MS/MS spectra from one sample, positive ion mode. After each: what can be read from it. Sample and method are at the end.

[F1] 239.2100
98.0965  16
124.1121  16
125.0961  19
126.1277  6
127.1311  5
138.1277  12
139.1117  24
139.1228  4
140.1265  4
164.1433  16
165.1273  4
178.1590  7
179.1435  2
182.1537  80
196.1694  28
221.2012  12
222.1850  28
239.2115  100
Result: C14H27N2O+; most likely C14H26N2O as [M+H]+. No structure assigned. Retention 2534 s.
Peak assignments: m/z 98.0965 C6H12N+; m/z 124.1121 C8H14N+; m/z 125.0961 C8H13O+; m/z 126.1277 C8H16N+; m/z 138.1277 C9H16N+; m/z 139.1117 C9H15O+; m/z 139.1228 C8H15N2+; m/z 164.1433 C11H18N+ (loss of C3H9NO); m/z 165.1273 C11H17O+ (loss of C3H10N2); m/z 178.1590 C12H20N+ (loss of C2H7NO); m/z 182.1537 C11H20NO+ (loss of C3H7N); m/z 196.1694 C12H22NO+ (loss of C2H5N); m/z 221.2012 C14H25N2+ (loss of H2O); m/z 222.1850 C14H24NO+ (loss of NH3); m/z 239.2115 precursor

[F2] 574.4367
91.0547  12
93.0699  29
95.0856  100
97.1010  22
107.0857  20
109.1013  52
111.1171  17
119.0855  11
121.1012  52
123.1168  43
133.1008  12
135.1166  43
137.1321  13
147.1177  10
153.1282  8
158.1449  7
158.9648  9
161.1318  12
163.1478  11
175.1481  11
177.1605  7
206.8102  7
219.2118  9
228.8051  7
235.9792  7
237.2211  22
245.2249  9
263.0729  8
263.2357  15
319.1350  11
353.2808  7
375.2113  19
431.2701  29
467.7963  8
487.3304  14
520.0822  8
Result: Candidate ion formulas, none certain: C35H61NO3P+ (score 0.10, explains 92%). Fragments with one fitting formula: 163.1478 C12H19+, 161.1318 C12H17+, 137.1321 C10H17+, 135.1166 C10H15+, 133.1008 C10H13+, 123.1168 C9H15+, 121.1012 C9H13+, 119.0855 C9H11+, 111.1171 C8H15+, 109.1013 C8H13+, 107.0857 C8H11+, 97.1010 C7H13+, 95.0856 C7H11+, 93.0699 C7H9+, 91.0547 C7H7+. Retention 2540 s.

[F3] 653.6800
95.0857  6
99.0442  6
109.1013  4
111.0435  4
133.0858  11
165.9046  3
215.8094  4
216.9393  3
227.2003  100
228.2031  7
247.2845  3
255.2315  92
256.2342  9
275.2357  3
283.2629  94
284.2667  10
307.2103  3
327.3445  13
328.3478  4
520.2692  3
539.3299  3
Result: Candidate ion formulas, none certain: C43H89O3+ (score 0.78, explains 63%). The first would be C43H88O3 as [M+H]+. Under C43H89O3+: peaks explained: 283.2629 C18H35O2+, 255.2315 C16H31O2+, 227.2003 C14H27O2+, 109.1013 C8H13+, 95.0857 C7H11+. Retention 2542 s.

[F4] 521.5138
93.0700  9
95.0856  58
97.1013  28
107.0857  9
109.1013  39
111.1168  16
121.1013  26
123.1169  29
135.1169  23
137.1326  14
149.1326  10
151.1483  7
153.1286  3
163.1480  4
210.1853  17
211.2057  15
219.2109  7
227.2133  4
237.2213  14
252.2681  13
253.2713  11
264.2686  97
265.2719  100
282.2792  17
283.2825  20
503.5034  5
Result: Fragments with one fitting formula: 151.1483 C11H19+, 149.1326 C11H17+, 137.1326 C10H17+, 135.1169 C10H15+, 123.1169 C9H15+, 121.1013 C9H13+, 111.1168 C8H15+, 109.1013 C8H13+, 107.0857 C8H11+, 97.1013 C7H13+, 95.0856 C7H11+, 93.0700 C7H9+. Retention 2546 s.

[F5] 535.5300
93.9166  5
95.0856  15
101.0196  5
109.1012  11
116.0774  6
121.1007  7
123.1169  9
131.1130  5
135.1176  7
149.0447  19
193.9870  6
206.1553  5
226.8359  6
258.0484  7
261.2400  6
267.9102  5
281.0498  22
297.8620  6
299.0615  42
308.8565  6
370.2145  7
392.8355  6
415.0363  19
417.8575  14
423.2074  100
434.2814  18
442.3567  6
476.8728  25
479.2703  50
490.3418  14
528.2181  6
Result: Fragments with one fitting formula: 123.1169 C9H15+, 121.1007 C9H13+, 109.1012 C8H13+, 95.0856 C7H11+. Retention 2546 s.

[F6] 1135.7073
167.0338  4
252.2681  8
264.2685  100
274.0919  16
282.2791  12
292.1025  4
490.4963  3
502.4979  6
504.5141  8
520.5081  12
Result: Tentatively GM3 d18:1/16:0, CCCCCCCCCCCCCC=CC(O)C(COC1OC(CO)C(OC2OC(CO)C(O)C(OC3(C(=O)O)CC(O)C(NC(C)=O)C(C(O)C(O)CO)O3)C2O)C(O)C1O)NC(=O)CCCCCCCCCCCCCCC or a related isomer (C57H104N2O21, [M+H-H2O]+). Class: Sphingolipids. Retention 2549 s.
Peak assignments: m/z 252.2681 C17H34N+; m/z 264.2685 C18H34N+; m/z 274.0919 C11H16NO7+; m/z 282.2791 C18H36NO+; m/z 502.4979 C34H64NO+; m/z 504.5141 C34H66NO+
Possible structures for C57H104N2O21 [M+H-H2O]+ (probability): 30% GM3 d18:1/16:0, CCCCCCCCCCCCCC=CC(O)C(COC1OC(CO)C(OC2OC(CO)C(O)C(OC3(C(=O)O)CC(O)C(NC(C)=O)C(C(O)C(O)CO)O3)C2O)C(O)C1O)NC(=O)CCCCCCCCCCCCCCC; 70% none of these

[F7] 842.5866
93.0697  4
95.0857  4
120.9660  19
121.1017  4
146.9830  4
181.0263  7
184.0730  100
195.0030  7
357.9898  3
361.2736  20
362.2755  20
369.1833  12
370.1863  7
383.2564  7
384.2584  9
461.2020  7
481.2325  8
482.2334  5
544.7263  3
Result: Best ion formula, uncertain: C46H85NO10P+. Class: Glycerophospholipids. Retention 2553 s.
Peak assignments: m/z 93.0697 C7H9+; m/z 95.0857 C7H11+; m/z 181.0263 C5H10O5P+; m/z 184.0730 C5H15NO4P+; m/z 361.2736 C23H37O3+; m/z 370.1863 C18H28NO7+

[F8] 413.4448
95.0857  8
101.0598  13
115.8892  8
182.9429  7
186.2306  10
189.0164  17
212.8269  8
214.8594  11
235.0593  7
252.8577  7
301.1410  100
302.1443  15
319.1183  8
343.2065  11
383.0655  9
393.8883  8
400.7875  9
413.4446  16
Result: Fragments with one fitting formula: 101.0598 C5H9O2+, 95.0857 C7H11+. Retention 2557 s.

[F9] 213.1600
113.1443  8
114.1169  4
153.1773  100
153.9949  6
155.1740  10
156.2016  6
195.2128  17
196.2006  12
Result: Composition C11H21N2O2+; not identified further. A better scan would help confirm this. Some main peaks are unassigned, so the spectrum may be mixed. Retention 2559 s.

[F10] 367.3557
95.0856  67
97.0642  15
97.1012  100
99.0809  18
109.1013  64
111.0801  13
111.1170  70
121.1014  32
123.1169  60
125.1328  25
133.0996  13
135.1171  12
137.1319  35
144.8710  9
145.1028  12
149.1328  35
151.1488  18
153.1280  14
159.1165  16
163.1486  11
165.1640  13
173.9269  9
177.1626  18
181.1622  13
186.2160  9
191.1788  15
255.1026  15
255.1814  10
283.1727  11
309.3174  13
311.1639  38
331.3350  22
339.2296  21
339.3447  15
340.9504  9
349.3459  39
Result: Composition C24H47O2+; not identified further. A better scan would help confirm this. Retention 2559 s.
Peak assignments: m/z 95.0856 C7H11+; m/z 97.0642 C6H9O+; m/z 97.1012 C7H13+; m/z 99.0809 C6H11O+; m/z 109.1013 C8H13+; m/z 111.0801 C7H11O+; m/z 111.1170 C8H15+; m/z 121.1014 C9H13+; m/z 123.1169 C9H15+; m/z 125.1328 C9H17+; m/z 135.1171 C10H15+; m/z 137.1319 C10H17+; m/z 149.1328 C11H17+; m/z 151.1488 C11H19+; m/z 153.1280 C10H17O+; m/z 163.1486 C12H19+; m/z 165.1640 C12H21+; m/z 191.1788 C14H23+; m/z 331.3350 C24H43+ (loss of 2 H2O); m/z 349.3459 C24H45O+ (loss of H2O)

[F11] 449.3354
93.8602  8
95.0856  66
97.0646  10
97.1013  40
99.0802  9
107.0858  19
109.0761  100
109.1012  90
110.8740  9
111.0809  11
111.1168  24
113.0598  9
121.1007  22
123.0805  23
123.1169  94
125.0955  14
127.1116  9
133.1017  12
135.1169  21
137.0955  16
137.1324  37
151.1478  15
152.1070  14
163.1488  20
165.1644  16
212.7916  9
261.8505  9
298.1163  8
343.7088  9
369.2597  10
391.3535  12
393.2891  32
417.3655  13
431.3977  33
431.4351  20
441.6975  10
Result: Candidate ion formulas, none certain: C26H45N2O4+ (score 0.40, explains 91%). Fragments with one fitting formula: 165.1644 C12H21+, 163.1488 C12H19+, 152.1070 C9H14NO+, 151.1478 C11H19+, 137.1324 C10H17+, 135.1169 C10H15+, 133.1017 C10H13+, 127.1116 C8H15O+, 123.1169 C9H15+, 123.0805 C8H11O+, 121.1007 C9H13+, 113.0598 C6H9O2+, 111.1168 C8H15+, 111.0809 C7H11O+, 109.1012 C8H13+, 109.0761 C6H9N2+, 107.0858 C8H11+, 97.1013 C7H13+, 97.0646 C6H9O+, 95.0856 C7H11+. Retention 2564 s.

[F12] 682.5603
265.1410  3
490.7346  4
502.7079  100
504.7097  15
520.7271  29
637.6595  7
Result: Composition C40H76NO7+; not identified further. A better scan would help confirm this. Some main peaks are unassigned, so the spectrum may be mixed. Retention 2569 s.

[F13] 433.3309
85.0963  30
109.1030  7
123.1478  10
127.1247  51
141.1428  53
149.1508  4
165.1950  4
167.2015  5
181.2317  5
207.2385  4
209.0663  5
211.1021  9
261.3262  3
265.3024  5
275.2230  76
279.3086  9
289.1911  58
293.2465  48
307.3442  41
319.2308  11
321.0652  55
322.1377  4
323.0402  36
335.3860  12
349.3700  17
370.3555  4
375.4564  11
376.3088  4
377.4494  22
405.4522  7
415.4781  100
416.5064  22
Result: Best ion formula, uncertain: C27H45O4+. A better scan would help confirm this. Some main peaks are unassigned, so the spectrum may be mixed. Retention 2577 s.

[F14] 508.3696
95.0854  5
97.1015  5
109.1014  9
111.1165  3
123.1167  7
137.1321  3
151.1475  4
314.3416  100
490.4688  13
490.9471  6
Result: Fragments with one fitting formula: 123.1167 C9H15+, 109.1014 C8H13+, 95.0854 C7H11+. Retention 2580 s.

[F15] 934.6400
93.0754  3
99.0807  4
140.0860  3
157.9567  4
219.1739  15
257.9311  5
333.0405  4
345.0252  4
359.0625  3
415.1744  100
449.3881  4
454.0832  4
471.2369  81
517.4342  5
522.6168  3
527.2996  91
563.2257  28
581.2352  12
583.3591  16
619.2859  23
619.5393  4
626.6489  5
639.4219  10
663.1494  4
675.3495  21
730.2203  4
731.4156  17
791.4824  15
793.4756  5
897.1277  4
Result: Tentatively CC(C)(C)c1cc(CCC(=O)OCC(CO)(COC(=O)CCc2cc(C(C)(C)C)c(O)c(C(C)(C)C)c2)COC(=O)CCc2cc(C(C)(C)C)c(O)c(C(C)(C)C)c2)cc(C(C)(C)C)c1O (C56H84O10, [M+NH4]+). Retention 2588 s.
Peak assignments: m/z 219.1739 C15H23O+; m/z 345.0252 C16H9O9+; m/z 415.1744 C23H27O7+; m/z 471.2369 C27H35O7+; m/z 527.2996 C31H43O7+; m/z 581.2352 C32H37O10+
Possible structures for C56H84O10 [M+NH4]+ (probability): 68% CC(C)(C)c1cc(CCC(=O)OCC(CO)(COC(=O)CCc2cc(C(C)(C)C)c(O)c(C(C)(C)C)c2)COC(=O)CCc2cc(C(C)(C)C)c(O)c(C(C)(C)C)c2)cc(C(C)(C)C)c1O; 32% none of these

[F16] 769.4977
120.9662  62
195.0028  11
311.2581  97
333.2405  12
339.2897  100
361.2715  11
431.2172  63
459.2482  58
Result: Best ion formula, uncertain: C40H75NaO10P+. Class: Glycerophospholipids. Retention 2597 s.
Peak assignments: m/z 195.0028 C3H9NaO6P+; m/z 311.2581 C19H35O3+; m/z 333.2405 C19H34NaO3+; m/z 339.2897 C21H39O3+; m/z 361.2715 C21H38NaO3+; m/z 459.2482 C21H41NaO7P+

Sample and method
Sample origin: Homo sapiens
Instrument: LTQ Orbitrap Velos
Method: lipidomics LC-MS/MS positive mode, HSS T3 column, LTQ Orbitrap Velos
Treatment: icMERS-CoV infection
Material: primary human airway epithelial cells
Time: 0 h
Data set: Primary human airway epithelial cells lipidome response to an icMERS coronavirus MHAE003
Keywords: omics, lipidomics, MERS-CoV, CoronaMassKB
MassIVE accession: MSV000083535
